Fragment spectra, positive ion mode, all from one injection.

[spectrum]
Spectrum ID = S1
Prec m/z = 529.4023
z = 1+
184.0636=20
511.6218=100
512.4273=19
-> Best ion formula, uncertain: C32H53N2O4+. A better scan would help confirm this. Much of the strong signal is not assigned to this ion. Eluted at 477 s.

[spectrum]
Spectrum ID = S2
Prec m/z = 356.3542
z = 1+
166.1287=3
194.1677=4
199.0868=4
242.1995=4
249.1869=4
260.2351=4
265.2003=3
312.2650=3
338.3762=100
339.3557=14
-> Best ion formula, uncertain: C22H46NO2+. Much of the strong signal is not assigned to this ion. Eluted at 540 s.

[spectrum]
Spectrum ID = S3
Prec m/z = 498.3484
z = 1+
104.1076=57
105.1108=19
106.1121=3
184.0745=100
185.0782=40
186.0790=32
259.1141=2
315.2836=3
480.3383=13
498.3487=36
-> Best ion formula, uncertain: C24H51NO7P+. What was isolated is the M+2 isotope of that ion. Confidence 0.74. Eluted at 463 s.

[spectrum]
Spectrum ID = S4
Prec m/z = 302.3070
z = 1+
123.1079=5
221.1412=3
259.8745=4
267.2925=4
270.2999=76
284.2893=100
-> Best ion formula, uncertain: C18H40NO2+. Much of the strong signal is not assigned to this ion. Eluted at 513 s.

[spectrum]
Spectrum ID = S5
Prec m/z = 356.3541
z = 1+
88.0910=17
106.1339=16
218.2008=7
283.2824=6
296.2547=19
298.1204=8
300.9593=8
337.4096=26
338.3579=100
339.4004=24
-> Best ion formula, uncertain: C22H46NO2+. Much of the strong signal is not assigned to this ion. Eluted at 509 s.

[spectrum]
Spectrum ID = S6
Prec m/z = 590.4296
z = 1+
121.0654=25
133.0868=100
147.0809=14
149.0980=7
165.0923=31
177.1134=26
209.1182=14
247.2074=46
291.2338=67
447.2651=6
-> Tentatively CCCCCCCCCc1ccc(OCCOCCOCCOCCOCCOCCOCCOCCO)cc1 or a related isomer (C31H56O9, [M+NH4]+). Confidence 0.52. Eluted at 446 s.
Peak assignments: 291.2338: C19H31O2+; 247.2074: C17H27O+; 209.1182: C12H17O3+; 165.0923: C10H13O2+; 149.0980: C10H13O+; 147.0809: C10H11O+; 121.0654: C8H9O+
Chance of each structure for C31H56O9 [M+NH4]+: CCCCCCCCCc1ccc(OCCOCCOCCOCCOCCOCCOCCOCCO)cc1 (29%); CCC(C)CCC(CC)c1ccc(OCCOCCOCCOCCOCCOCCOCCOCCO)cc1 (4%); CCCCCCC(C)(C)c1ccc(OCCOCCOCCOCCOCCOCCOCCOCCO)cc1 (4%); CCCCC(CCCC)c1ccc(OCCOCCOCCOCCOCCOCCOCCOCCO)cc1 (3%); not listed (60%)

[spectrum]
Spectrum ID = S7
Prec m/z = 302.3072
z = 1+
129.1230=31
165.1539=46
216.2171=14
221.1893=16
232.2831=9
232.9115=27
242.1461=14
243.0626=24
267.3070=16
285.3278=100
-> Best ion formula, uncertain: C18H40NO2+. Much of the strong signal is not assigned to this ion. Eluted at 502 s.

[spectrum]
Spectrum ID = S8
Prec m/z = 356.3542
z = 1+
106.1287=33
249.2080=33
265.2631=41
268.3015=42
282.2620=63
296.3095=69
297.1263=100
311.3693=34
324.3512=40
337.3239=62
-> Best ion formula, uncertain: C22H46NO2+. Much of the strong signal is not assigned to this ion. Eluted at 456 s.

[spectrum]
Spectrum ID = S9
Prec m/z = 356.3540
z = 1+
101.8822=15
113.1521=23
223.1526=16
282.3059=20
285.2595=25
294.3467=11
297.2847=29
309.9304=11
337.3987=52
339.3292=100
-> The ion is C22H46NO2+. Much of the strong signal is not assigned to this ion. Eluted at 499 s.

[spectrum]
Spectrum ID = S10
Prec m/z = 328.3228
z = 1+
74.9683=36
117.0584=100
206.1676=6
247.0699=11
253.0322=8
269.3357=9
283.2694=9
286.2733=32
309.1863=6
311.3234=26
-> Best ion formula, uncertain: C20H42NO2+. Eluted at 452 s.

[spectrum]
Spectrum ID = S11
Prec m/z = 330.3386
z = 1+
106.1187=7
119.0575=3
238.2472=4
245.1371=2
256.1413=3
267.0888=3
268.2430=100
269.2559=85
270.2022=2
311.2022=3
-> The ion is C20H44NO2+. A better scan would help confirm this. Much of the strong signal is not assigned to this ion. Eluted at 517 s.

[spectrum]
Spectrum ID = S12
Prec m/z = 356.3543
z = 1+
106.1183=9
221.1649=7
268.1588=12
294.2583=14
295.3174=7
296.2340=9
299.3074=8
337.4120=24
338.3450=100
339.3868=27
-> The ion is C22H46NO2+. Eluted at 529 s.

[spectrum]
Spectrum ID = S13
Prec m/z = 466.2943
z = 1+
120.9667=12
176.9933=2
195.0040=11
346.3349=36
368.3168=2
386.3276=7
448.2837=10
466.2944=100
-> Losses from the precursor: H2O to 448.2837, HPO3 to 386.3276. Eluted at 491 s.

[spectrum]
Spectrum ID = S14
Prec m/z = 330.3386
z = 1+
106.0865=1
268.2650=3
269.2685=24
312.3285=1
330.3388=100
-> The ion is C20H44NO2+. A better scan would help confirm this. Eluted at 451 s.

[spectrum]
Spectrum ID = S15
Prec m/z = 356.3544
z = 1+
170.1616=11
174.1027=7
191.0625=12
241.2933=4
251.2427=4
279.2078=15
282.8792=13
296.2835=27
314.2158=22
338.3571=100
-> Best ion formula, uncertain: C22H46NO2+. Much of the strong signal is not assigned to this ion. Eluted at 485 s.

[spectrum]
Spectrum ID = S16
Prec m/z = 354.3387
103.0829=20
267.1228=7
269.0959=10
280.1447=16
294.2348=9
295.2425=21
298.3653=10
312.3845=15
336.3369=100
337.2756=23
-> Best ion formula, uncertain: C22H44NO2+. Much of the strong signal is not assigned to this ion. Eluted at 530 s.

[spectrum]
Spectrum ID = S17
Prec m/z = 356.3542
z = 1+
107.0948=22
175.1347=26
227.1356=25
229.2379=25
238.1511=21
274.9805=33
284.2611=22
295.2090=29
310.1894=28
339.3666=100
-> Best ion formula, uncertain: C22H46NO2+. Much of the strong signal is not assigned to this ion. Eluted at 446 s.

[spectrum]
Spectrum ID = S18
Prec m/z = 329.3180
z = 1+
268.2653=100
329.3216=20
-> The ion is C19H41N2O2+. A better scan would help confirm this. Confidence 0.97. Eluted at 434 s.
Peak assignments: 329.3216: C19H41N2O2+ precursor; 268.2653: C17H34NO+ (C2H7NO lost)
Chance of each structure for C19H40N2O2 [M+H]+: N,N-dimethyl-3-(tetradecanoylamino)propan-1-amine oxide, CCCCCCCCCCCCCC(=O)NCCC[N+](C)(C)[O-] (25%); not listed (75%)

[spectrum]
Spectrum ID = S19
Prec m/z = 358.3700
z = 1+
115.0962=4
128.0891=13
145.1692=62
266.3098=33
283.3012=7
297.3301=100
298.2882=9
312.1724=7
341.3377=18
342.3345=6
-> Best ion formula, uncertain: C22H48NO2+. Much of the strong signal is not assigned to this ion. Eluted at 534 s.

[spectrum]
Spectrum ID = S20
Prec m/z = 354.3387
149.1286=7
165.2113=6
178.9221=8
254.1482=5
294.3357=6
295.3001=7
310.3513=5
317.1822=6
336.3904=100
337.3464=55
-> Best ion formula, uncertain: C22H44NO2+. Much of the strong signal is not assigned to this ion. Eluted at 485 s.

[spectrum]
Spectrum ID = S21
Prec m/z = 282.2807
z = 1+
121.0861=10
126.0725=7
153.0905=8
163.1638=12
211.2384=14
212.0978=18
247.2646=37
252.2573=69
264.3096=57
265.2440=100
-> Best ion formula, uncertain: C18H36NO+. Much of the strong signal is not assigned to this ion. Eluted at 520 s.

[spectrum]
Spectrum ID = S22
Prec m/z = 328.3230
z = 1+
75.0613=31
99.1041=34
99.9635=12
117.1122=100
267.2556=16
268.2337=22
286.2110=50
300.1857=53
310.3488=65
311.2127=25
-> Best ion formula, uncertain: C20H42NO2+. Much of the strong signal is not assigned to this ion. Eluted at 443 s.

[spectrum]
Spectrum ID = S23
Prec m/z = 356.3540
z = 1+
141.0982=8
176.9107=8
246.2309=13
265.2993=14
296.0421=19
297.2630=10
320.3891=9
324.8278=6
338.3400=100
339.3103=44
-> Best ion formula, uncertain: C22H46NO2+. Eluted at 466 s.

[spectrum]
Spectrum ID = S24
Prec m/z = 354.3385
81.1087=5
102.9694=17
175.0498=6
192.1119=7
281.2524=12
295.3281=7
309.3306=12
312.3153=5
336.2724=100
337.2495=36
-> Best ion formula, uncertain: C22H44NO2+. A better scan would help confirm this. Much of the strong signal is not assigned to this ion. Eluted at 510 s.

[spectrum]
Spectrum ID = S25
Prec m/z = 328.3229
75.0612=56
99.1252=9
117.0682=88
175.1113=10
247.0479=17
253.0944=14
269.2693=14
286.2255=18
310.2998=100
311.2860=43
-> Best ion formula, uncertain: C20H42NO2+. Much of the strong signal is not assigned to this ion. Eluted at 512 s.

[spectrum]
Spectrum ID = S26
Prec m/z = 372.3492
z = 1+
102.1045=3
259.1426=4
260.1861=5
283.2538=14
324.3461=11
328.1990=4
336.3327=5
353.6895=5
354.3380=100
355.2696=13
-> Likely formula C22H45NO3 ([M+H]+, ion C22H46NO3+). Confidence 0.73. Eluted at 515 s.
Peak assignments: 354.3380: C22H44NO2+ (H2O lost)

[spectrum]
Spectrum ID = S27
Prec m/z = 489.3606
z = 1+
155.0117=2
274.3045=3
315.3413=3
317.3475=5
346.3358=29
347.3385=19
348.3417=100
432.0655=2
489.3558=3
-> The ion is C30H49O5+. A better scan would help confirm this. Confidence 0.90. Eluted at 487 s.
Chance of each structure for C30H48O5 [M+H]+: bayogenin, CC1(C)CCC2(C(=O)O)CCC3(C)C(=CCC4C5(C)CC(O)C(O)C(C)(CO)C5CCC43C)C2C1 (11%); not listed (89%)

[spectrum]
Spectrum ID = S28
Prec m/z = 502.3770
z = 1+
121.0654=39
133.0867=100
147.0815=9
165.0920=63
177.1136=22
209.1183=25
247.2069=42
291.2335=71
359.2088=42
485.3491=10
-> Tentatively CCCCCCCCCc1ccc(OCCOCCOCCOCCOCCOCCO)cc1 or a related isomer (C27H48O7, [M+NH4]+). Confidence 0.52. Eluted at 438 s.
Peak assignments: 485.3491: C27H49O7+ (NH3 lost); 359.2088: C18H31O7+ (C9H21N lost); 247.2069: C17H27O+; 209.1183: C12H17O3+; 165.0920: C10H13O2+; 147.0815: C10H11O+; 121.0654: C8H9O+
Chance of each structure for C27H48O7 [M+NH4]+: CCCCCCCCCc1ccc(OCCOCCOCCOCCOCCOCCO)cc1 (37%); CCCCCCC(C)(C)c1ccc(OCCOCCOCCOCCOCCOCCO)cc1 (29%); CCC(C)CCC(CC)c1ccc(OCCOCCOCCOCCOCCOCCO)cc1 (4%); not listed (30%)

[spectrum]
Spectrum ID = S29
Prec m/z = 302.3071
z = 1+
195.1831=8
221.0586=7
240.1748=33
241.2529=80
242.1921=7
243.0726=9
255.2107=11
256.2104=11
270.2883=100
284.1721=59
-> The ion is C18H40NO2+. Much of the strong signal is not assigned to this ion. Eluted at 523 s.

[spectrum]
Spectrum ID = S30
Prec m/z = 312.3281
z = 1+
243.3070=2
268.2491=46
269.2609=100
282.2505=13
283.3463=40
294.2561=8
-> Best ion formula, uncertain: C20H42NO+. This ion alone may not settle the call. Much of the strong signal is not assigned to this ion. Eluted at 525 s.

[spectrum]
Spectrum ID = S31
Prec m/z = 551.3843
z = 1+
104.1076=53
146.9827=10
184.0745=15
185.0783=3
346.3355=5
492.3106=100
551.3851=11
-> Best ion formula, uncertain: C32H52N2NaO4+. This ion alone may not settle the call. Confidence 0.76. Eluted at 470 s.
Peak assignments: 551.3851: C32H52N2NaO4+ precursor; 492.3106: C29H43NNaO4+ (C3H9N lost); 184.0745: C10H11NNaO+; 104.1076: C5H14NO+

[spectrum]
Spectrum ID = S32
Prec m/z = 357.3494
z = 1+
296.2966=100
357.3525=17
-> Likely formula C21H44N2O2 ([M+H]+, ion C21H45N2O2+). A better scan would help confirm this. Confidence 0.91. Eluted at 493 s.
Peak assignments: 357.3525: C21H45N2O2+ precursor; 296.2966: C19H38NO+ (C2H7NO lost)
Chance of each structure for C21H44N2O2 [M+H]+: 3-(hexadecanoylamino)-N,N-dimethylpropan-1-amine oxide, CCCCCCCCCCCCCCCC(=O)NCCC[N+](C)(C)[O-] (45%); not listed (55%)

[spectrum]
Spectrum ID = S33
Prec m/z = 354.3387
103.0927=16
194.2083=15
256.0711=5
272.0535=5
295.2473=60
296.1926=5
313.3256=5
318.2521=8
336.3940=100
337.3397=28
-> Best ion formula, uncertain: C22H44NO2+. Much of the strong signal is not assigned to this ion. Eluted at 540 s.

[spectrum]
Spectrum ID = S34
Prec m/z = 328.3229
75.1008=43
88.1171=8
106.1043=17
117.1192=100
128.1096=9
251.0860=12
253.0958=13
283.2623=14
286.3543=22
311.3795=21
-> The ion is C20H42NO2+. Much of the strong signal is not assigned to this ion. Eluted at 522 s.

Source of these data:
Species: Homo sapiens
MS platform: LTQ Orbitrap Velos
Run details: material: cells; treatment: viral protein orf8 plasmid; time: 48 h; strain: HEK293T
Project: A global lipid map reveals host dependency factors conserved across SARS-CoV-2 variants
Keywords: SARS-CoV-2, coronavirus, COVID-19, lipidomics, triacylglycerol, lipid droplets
